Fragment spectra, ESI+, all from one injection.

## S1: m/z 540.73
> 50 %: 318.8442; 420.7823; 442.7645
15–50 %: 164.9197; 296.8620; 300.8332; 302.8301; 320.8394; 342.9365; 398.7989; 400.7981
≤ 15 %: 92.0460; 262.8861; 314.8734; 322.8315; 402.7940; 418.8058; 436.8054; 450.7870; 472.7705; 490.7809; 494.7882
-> Reads as inorganic or metal-containing ion. Estimated probability 0.80. It comes off at 212 s.

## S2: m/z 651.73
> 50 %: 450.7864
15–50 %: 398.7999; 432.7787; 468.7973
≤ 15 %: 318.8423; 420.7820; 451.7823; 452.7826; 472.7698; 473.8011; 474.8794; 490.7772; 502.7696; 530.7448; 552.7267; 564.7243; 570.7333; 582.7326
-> Reads as inorganic or metal-containing ion. Estimated probability 0.80. It comes off at 212 s.

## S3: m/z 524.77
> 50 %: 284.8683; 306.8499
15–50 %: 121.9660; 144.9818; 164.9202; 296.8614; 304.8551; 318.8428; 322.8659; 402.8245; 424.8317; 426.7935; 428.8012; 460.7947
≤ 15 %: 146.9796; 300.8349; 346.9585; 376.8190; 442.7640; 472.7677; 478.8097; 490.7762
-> Reads as inorganic or metal-containing ion. Estimated probability 0.65. It comes off at 213 s.

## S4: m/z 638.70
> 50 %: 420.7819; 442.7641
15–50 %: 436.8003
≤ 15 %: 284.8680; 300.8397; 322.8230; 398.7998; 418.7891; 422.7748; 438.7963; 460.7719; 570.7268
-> Reads as inorganic or metal-containing ion. Estimated probability 0.65. It comes off at 214 s.

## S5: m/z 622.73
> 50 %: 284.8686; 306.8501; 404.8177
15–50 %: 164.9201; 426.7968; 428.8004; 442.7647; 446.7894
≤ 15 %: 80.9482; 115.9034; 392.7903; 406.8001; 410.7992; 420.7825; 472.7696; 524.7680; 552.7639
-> Reads as inorganic or metal-containing ion. Estimated probability 0.80. It comes off at 216 s.

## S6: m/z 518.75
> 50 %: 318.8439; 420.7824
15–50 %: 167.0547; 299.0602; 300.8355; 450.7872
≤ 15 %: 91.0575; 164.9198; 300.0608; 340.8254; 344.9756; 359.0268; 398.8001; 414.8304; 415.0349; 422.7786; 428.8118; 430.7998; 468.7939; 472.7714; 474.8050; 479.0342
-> Reads as inorganic or metal-containing ion. Estimated probability 0.80. It comes off at 218 s.

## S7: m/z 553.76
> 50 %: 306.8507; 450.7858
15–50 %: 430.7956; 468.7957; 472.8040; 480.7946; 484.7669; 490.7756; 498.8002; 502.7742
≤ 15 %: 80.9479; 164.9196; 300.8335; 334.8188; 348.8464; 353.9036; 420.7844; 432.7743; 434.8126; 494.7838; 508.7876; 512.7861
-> Reads as inorganic or metal-containing ion. Estimated probability 0.65. It comes off at 218 s.

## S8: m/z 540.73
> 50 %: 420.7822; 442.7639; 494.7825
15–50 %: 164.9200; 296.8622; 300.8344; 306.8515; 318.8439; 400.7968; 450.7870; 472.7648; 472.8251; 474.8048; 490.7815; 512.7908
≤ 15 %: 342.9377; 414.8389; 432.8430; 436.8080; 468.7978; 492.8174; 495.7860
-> Reads as inorganic or metal-containing ion. Estimated probability 0.80. It comes off at 218 s.

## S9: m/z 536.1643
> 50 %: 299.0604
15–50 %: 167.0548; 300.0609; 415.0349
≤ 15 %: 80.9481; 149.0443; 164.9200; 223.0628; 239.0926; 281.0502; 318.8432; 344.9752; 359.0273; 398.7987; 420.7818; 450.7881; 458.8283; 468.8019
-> Reads as siloxane background ion. Estimated probability 0.95. It comes off at 221 s.

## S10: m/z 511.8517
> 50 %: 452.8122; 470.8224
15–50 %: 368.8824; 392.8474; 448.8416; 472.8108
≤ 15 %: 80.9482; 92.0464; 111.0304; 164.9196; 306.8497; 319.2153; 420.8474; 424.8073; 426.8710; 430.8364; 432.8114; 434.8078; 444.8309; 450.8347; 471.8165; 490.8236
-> Reads as inorganic or metal-containing ion. Estimated probability 0.80. It comes off at 222 s.

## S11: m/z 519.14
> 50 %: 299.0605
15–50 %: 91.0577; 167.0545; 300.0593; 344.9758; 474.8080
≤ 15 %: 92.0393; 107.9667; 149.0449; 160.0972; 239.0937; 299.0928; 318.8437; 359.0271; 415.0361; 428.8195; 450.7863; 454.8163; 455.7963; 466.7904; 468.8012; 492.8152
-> Reads as siloxane background ion. Estimated probability 0.95. It comes off at 222 s.

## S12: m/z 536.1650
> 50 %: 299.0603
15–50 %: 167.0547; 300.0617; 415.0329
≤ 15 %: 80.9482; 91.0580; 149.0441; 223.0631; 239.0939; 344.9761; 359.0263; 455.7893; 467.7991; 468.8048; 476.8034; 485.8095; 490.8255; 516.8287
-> Reads as siloxane background ion. Estimated probability 0.95. It comes off at 227 s.

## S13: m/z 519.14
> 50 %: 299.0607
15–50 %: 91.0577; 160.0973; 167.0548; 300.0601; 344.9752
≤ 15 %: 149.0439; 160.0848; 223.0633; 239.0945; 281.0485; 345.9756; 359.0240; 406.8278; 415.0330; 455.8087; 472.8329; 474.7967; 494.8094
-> Reads as siloxane background ion. Estimated probability 0.95. It comes off at 227 s.

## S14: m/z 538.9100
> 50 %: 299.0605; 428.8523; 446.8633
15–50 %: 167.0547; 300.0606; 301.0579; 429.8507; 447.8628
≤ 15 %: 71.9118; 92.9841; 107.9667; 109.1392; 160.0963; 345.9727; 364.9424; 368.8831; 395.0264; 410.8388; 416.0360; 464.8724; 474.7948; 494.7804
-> Reads as inorganic or metal-containing ion. Estimated probability 0.80. It comes off at 229 s.

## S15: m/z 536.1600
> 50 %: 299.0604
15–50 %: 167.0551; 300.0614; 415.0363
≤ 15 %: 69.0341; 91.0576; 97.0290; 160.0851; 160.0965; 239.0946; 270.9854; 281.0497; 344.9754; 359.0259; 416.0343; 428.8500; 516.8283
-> Reads as siloxane background ion. Estimated probability 0.95. It comes off at 232 s.

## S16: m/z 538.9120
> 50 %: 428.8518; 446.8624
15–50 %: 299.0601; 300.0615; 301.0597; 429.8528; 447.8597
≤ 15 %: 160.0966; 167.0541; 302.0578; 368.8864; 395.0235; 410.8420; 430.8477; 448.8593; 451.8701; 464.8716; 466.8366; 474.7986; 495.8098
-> Reads as inorganic or metal-containing ion. Estimated probability 0.80. It comes off at 236 s.

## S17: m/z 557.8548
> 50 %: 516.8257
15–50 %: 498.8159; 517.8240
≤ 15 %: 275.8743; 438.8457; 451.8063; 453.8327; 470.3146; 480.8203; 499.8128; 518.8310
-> Reads as inorganic or metal-containing ion. Estimated probability 0.80. It comes off at 239 s.

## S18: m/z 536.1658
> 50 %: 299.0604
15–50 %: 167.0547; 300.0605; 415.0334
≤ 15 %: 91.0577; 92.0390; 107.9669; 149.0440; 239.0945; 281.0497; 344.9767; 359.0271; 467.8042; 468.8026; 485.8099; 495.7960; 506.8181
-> Reads as siloxane background ion. Estimated probability 0.95. It comes off at 240 s.

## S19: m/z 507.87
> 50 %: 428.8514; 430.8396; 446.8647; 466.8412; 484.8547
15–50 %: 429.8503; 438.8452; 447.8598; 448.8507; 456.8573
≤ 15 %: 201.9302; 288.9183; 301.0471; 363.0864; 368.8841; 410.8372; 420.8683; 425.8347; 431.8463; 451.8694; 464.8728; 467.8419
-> Reads as inorganic or metal-containing ion. Estimated probability 0.80. It comes off at 240 s.

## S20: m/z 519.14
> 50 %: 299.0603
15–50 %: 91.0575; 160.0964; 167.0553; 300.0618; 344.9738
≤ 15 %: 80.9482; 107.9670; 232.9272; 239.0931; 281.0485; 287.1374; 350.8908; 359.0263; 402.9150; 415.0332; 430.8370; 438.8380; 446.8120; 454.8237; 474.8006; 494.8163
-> Reads as siloxane background ion. Estimated probability 0.95. It comes off at 241 s.

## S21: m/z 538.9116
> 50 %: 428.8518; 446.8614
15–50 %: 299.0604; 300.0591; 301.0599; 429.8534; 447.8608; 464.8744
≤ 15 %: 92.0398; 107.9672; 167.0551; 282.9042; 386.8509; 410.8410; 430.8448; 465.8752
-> Reads as inorganic or metal-containing ion. Estimated probability 0.80. It comes off at 242 s.

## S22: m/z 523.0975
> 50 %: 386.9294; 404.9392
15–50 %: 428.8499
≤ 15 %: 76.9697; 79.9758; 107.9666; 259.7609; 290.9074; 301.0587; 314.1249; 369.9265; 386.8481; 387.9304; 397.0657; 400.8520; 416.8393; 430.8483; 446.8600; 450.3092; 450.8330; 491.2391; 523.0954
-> Reads as inorganic or metal-containing ion. Estimated probability 0.65. It comes off at 242 s.

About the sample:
Species: Nostoc punctiforme
MS platform: Q Exactive
Preparation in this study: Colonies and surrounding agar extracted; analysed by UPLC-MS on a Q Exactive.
Strain: ATCC 29133 (PCC 73102)
Genotype: wild type
Extract: agar surrounding colonies
Study: Nostoc punctiforme ATCC 29133
